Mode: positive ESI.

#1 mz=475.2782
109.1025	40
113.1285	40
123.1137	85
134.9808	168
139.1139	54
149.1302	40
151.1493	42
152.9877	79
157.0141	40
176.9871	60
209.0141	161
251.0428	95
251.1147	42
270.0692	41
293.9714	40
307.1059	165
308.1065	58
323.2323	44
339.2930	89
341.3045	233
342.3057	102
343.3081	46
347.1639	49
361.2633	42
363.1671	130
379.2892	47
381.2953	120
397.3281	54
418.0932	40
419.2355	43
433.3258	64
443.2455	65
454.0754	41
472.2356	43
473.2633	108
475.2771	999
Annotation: Likely formula C22H45O7P ([M+Na]+, ion C22H45NaO7P+). RT 11.5 min.

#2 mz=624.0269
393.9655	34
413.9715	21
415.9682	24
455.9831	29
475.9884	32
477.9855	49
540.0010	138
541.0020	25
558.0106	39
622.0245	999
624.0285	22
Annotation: Reads as inorganic or metal-containing ion. This scan alone may not settle the call. Estimated probability 0.57. RT 11.6 min.

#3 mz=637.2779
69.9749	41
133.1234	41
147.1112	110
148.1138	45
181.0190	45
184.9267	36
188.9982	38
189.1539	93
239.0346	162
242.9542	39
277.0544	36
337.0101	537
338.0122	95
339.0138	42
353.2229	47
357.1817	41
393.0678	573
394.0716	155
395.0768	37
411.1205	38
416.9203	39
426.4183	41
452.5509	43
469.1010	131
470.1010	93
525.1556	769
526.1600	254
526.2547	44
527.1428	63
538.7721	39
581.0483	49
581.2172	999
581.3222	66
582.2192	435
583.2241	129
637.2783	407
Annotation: Losses from the precursor: C4H8 to 581.2172. Fragments with one fitting formula: 147.1112 C6H15N2O2+. Formula: undetermined. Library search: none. RT 11.7 min.

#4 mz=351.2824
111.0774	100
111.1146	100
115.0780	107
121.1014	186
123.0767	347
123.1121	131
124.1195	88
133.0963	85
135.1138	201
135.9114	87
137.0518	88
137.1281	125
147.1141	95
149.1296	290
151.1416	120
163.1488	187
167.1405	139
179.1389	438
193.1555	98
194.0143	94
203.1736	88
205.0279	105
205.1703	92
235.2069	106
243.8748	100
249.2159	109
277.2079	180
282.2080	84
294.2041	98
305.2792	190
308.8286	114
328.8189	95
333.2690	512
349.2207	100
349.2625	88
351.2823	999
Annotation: Losses from the precursor: CH2O2 to 305.2792. Fragments with one fitting formula: 163.1488 C12H19+, 121.1014 C9H13+. Formula: undetermined. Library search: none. RT 11.8 min.

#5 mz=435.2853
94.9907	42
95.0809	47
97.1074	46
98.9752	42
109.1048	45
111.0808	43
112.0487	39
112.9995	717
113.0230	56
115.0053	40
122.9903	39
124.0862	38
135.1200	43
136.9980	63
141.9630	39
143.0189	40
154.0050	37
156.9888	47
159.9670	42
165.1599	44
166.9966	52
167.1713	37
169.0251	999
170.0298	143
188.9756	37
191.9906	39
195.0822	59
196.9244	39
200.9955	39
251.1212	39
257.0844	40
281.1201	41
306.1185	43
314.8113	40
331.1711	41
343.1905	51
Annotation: Ion formula probably C22H44O6P+. This scan alone may not settle the call. Estimated probability 0.77. RT 11.9 min.
Peak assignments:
- m/z 111.0808 C7H11O+
- m/z 112.9995 CH6O4P+
- m/z 113.0230 C5H5O3+
- m/z 136.9980 C3H6O4P+
- m/z 156.9888 C2H6O6P+
- m/z 169.0251 C4H10O5P+
Ranked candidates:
- CCCCCCCCCCCCCCCCCC(=O)OCC(O)COP(=O)(O)OC as [M+H-H2O]+ 7%
- (4-octadecanoyloxy-3-oxobutyl)phosphonic acid, CCCCCCCCCCCCCCCCCC(=O)OCC(=O)CCP(=O)(O)O as [M+H]+ 6%
- other 87%

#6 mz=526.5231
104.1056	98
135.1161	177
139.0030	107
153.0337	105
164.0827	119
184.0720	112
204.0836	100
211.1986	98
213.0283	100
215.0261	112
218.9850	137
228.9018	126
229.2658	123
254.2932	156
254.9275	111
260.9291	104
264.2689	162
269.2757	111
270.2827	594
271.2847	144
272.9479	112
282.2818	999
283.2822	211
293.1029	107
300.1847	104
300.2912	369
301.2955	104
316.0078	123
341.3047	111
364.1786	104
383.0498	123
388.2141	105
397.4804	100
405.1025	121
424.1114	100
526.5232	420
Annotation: Ion formula probably C33H68NO3+. This scan alone may not settle the call. Some main peaks are unassigned, so the spectrum may be mixed. RT 12.7 min.

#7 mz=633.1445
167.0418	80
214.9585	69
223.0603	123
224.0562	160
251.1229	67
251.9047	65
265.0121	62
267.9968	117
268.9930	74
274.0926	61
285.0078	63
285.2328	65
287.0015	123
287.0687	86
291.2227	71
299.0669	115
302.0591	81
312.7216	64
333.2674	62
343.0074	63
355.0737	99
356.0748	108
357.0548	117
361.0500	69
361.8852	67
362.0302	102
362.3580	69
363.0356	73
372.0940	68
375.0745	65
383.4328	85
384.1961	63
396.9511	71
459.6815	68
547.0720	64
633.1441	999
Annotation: Ion formula probably C27H30NaO16+. This scan alone may not settle the call. Estimated probability 0.82. RT 13.0 min.
Peak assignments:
- m/z 223.0603 C11H11O5+
- m/z 251.1229 C12H20NaO4+
- m/z 355.0737 C8H19O15+
- m/z 357.0548 C16H14NaO8+
- m/z 361.0500 C15H14NaO9+
- m/z 633.1441 precursor

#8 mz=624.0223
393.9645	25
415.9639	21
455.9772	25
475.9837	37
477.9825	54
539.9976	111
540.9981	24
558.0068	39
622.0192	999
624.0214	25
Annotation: Reads as inorganic or metal-containing ion. This scan alone may not settle the call. Estimated probability 0.76. RT 13.2 min.

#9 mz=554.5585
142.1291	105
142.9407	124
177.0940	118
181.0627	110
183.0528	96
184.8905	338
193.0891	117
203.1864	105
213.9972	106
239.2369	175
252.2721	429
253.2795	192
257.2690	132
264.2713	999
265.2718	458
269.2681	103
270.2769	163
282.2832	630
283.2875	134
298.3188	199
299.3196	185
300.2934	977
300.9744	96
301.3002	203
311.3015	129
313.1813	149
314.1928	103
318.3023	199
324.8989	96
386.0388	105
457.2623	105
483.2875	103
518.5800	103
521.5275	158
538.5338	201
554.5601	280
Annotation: Ion formula probably C34H72N3O2+. Another ion of the same compound would help confirm this. Some main peaks are unassigned, so the spectrum may be mixed. RT 13.5 min.

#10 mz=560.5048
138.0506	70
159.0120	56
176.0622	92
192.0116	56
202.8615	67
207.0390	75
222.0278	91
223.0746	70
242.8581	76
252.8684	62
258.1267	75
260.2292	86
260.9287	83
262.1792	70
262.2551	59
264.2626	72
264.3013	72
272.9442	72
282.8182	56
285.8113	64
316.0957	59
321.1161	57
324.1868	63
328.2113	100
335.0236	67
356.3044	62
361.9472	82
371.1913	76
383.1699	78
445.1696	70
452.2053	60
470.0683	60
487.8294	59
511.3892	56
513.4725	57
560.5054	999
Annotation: Ion formula C34H67NNaO3+; adduct and structure open. Another ion of the same compound would help confirm this. RT 13.7 min.

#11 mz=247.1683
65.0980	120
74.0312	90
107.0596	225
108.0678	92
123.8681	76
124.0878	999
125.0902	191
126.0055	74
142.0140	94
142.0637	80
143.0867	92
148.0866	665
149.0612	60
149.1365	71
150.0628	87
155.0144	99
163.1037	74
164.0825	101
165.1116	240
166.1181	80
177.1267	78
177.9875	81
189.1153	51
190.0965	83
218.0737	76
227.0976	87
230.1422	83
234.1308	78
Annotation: Ion formula probably C12H19N6+. Estimated probability 0.74. RT 13.7 min.
Peak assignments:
- m/z 107.0596 C6H7N2+
- m/z 124.0878 C6H10N3+
- m/z 148.0866 C8H10N3+ (C4H9N3 lost)
- m/z 165.1116 C8H13N4+ (C4H6N2 lost)

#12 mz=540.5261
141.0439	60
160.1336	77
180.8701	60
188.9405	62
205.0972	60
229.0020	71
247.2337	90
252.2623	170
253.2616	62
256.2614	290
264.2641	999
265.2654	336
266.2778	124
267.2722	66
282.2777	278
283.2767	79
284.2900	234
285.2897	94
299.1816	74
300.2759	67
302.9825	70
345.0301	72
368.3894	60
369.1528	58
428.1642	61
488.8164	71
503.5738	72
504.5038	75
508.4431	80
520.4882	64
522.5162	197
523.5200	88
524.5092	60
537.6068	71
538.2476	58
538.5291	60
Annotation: Ion formula probably C34H68NO3+. What was isolated is the M+2 isotope of that ion. RT 14.0 min.

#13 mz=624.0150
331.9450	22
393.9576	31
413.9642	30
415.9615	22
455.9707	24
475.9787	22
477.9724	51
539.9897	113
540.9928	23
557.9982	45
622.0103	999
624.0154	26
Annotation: Reads as inorganic or metal-containing ion. Estimated probability 0.80. RT 14.2 min.

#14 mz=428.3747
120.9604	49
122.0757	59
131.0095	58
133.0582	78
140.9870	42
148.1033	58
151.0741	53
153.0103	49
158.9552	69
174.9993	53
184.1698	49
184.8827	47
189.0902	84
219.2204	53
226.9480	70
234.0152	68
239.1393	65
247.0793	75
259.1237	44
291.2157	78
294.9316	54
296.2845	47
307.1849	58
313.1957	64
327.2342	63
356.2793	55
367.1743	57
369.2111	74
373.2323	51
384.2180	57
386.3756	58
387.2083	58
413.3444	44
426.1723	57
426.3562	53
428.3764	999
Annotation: Ion formula probably C25H50NO4+. This scan alone may not settle the call. RT 14.2 min.

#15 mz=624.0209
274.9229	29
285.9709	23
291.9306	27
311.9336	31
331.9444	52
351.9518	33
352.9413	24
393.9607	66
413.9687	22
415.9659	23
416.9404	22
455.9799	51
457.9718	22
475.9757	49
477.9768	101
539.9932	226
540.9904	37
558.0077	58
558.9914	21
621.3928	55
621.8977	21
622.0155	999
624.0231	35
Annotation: Reads as inorganic or metal-containing ion. Estimated probability 0.80. RT 15.0 min.

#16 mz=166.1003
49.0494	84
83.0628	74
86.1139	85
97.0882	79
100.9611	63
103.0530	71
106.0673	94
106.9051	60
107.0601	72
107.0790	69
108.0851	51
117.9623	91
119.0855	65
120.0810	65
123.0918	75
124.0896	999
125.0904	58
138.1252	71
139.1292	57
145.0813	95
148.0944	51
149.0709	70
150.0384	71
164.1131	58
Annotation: Losses from the precursor: C2H2O to 124.0896. Fragments with one fitting formula: 119.0855 C9H11+. Formula: undetermined. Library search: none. RT 16.2 min.

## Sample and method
Organism: Homo sapiens
MS platform: maXis
Sample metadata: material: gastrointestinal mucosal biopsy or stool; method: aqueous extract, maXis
Data set: Human dataset
Accession: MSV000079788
